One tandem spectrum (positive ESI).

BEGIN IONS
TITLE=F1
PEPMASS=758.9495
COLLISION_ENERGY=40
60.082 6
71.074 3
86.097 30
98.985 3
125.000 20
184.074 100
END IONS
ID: Low-mass fragments fit 86.097 C5H12N+, 60.082 C3H10N+. RT = 310 s

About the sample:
Species: Homo sapiens; Rickettsia parkeri
MS platform: Thermo Q Exactive HF hybrid Orbitrap
Time: 4 days
Treatment: Rickettsia parkeri infection
Material: A549 cells
Strain: A549
Dataset: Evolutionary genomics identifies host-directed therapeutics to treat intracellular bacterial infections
